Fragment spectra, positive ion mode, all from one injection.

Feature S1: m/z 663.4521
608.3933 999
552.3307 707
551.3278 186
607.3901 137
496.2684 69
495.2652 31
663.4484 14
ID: Ion C42H64O4P+, likely [M+H]+ of C42H63O4P; structure open. Eluted at 1326 s.

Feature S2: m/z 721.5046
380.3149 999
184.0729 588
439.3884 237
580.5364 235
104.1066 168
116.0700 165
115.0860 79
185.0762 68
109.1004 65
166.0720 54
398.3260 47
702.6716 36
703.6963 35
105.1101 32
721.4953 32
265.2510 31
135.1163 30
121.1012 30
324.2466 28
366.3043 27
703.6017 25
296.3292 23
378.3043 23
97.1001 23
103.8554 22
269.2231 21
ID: By mass alone: 166.0720 C6H8N5O+, 116.0700 C5H10NO2+, 115.0860 C5H11N2O+, 109.1004 C8H13+, 104.1066 C5H14NO+. Possible markers: 104.1066 (choline). Eluted at 1327 s.

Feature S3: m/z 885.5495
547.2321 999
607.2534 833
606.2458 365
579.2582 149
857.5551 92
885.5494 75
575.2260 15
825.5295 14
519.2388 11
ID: [M+H]+ of C55H72N4O6; a weak lead is Pheophytin-b, C=Cc1c(C)c2cc3nc(c4c5[nH]c(cc6nc(cc1[nH]2)C(C=O)=C6CC)c(C)c5C(=O)C4C(=O)OC)C(CCC(=O)OCC=C(C)CCCC(C)CCCC(C)CCCC(C)C)C3C or something close to it. Class: Tetrapyrroles and derivatives. Eluted at 1328 s.
Fragment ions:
- 885.5494 C55H73N4O6+ (precursor)
- 857.5551 C54H73N4O5+
- 607.2534 C35H35N4O6+
- 606.2458 C35H34N4O6+•
- 579.2582 C34H35N4O5+
- 547.2321 C33H31N4O4+
Chance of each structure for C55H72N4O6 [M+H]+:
- Pheophytin-b, C=Cc1c(C)c2cc3nc(c4c5[nH]c(cc6nc(cc1[nH]2)C(C=O)=C6CC)c(C)c5C(=O)C4C(=O)OC)C(CCC(=O)OCC=C(C)CCCC(C)CCCC(C)CCCC(C)C)C3C, p=67%
- something else, p=33%

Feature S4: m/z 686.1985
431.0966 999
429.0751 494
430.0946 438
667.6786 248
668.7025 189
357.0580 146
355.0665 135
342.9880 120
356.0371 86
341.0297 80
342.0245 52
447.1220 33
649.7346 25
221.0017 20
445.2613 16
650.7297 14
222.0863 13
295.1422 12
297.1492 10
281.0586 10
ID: Reads as siloxane background ion. A better scan would help confirm this. Eluted at 1332 s.

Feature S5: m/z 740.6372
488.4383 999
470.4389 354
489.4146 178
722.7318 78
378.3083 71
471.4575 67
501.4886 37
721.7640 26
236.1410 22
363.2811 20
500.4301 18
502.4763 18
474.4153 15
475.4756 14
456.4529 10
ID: Composition C44H86NO7+; not identified further. A better scan would help confirm this. Eluted at 1334 s.

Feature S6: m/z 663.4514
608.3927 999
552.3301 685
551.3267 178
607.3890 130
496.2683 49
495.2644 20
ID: Ion C42H64O4P+, likely [M+H]+ of C42H63O4P; structure open. Some main peaks are unassigned, so the spectrum may be mixed. Eluted at 1335 s.

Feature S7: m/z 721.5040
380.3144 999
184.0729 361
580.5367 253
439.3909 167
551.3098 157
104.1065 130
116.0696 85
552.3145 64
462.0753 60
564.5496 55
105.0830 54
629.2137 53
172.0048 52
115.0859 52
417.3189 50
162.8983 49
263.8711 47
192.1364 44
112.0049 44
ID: By mass alone: 116.0696 C5H10NO2+, 115.0859 C5H11N2O+, 104.1065 C5H14NO+. Eluted at 1336 s.

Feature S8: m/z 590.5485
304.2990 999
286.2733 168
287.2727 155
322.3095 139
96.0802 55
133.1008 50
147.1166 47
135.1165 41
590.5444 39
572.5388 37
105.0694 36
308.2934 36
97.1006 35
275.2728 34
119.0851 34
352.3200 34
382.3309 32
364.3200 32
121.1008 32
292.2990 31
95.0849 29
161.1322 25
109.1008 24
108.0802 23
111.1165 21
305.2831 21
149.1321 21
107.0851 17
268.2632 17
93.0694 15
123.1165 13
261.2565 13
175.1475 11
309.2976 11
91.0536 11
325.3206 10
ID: Likely the lipid Cer 38:3;O2 (C38H71NO3, [M+H]+). Eluted at 1337 s.
Fragment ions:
- 590.5444 C38H72NO3+ (precursor)
- 322.3095 C21H40NO+
- 304.2990 C21H38N+
- 287.2727 C21H35+
- 286.2733 C17H36NO2+
- 147.1166 C11H15+
- 135.1165 C10H15+
- 133.1008 C10H13+
- 96.0802 C6H10N+

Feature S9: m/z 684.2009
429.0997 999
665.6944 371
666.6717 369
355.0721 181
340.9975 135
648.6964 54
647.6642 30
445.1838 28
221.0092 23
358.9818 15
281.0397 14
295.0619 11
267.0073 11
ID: Reads as siloxane background ion. A better scan would help confirm this. Eluted at 1339 s.

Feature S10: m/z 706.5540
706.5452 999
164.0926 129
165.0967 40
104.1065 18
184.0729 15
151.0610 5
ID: By mass alone: 164.0926 C7H10N5+, 104.1065 C5H14NO+. Eluted at 1339 s.

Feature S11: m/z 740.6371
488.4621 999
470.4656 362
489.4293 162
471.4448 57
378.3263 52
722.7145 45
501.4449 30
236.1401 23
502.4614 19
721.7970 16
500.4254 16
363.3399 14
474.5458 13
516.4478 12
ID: Composition C44H86NO7+; not identified further. A better scan would help confirm this. Eluted at 1343 s.

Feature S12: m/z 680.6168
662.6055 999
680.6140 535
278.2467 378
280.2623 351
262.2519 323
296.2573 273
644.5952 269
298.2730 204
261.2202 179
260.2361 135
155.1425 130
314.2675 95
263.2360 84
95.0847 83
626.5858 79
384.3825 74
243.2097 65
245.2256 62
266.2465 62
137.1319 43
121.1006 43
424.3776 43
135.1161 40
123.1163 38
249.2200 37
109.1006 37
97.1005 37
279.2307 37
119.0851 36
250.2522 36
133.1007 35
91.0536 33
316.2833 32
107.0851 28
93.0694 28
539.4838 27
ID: Ion C42H82NO5+, likely [M+H]+ of C42H81NO5; structure open. Eluted at 1345 s.
Fragment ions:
- 680.6140 C42H82NO5+ (precursor)
- 662.6055 C42H80NO4+
- 644.5952 C42H78NO3+
- 626.5858 C42H76NO2+
- 424.3776 C26H50NO3+
- 384.3825 C24H50NO2+
- 314.2675 C18H36NO3+
- 298.2730 C18H36NO2+
- 296.2573 C18H34NO2+
- 280.2623 C18H34NO+
- 278.2467 C18H32NO+
- 266.2465 C17H32NO+
- 263.2360 C18H31O+
- 262.2519 C18H32N+
- 261.2202 C18H29O+
- 260.2361 C18H30N+
- 245.2256 C18H29+
- 243.2097 C18H27+
- 155.1425 C10H19O+
- 137.1319 C10H17+
- 121.1006 C9H13+
- 95.0847 C7H11+

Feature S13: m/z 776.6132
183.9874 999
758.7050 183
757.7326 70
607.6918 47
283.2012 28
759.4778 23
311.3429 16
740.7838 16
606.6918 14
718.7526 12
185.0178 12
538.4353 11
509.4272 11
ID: Best ion formula, uncertain: C43H87NO8P+. A better scan would help confirm this. Eluted at 1346 s.

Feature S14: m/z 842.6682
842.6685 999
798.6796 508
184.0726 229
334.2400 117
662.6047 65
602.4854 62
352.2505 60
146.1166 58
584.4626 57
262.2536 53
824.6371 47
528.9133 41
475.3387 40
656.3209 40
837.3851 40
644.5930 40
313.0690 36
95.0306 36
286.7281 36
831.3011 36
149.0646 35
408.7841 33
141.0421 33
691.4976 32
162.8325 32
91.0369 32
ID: Precursor loses CO2 to 798.6796, C6H12O6 to 662.6047. By mass alone: 146.1166 C7H16NO2+. Eluted at 1347 s.

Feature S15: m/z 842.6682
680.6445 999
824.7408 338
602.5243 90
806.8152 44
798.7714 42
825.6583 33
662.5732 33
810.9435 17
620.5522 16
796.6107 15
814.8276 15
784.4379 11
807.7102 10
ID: Best ion formula, uncertain: C48H92NO10+. A better scan would help confirm this. Eluted at 1347 s.
Fragment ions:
- 680.6445 C47H84O2+•

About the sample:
Source given for the study: soil microbial community
MS platform: LTQ Orbitrap Velos Pro
Material: arid grassland soil
Time: 30 min after wet-up
Method: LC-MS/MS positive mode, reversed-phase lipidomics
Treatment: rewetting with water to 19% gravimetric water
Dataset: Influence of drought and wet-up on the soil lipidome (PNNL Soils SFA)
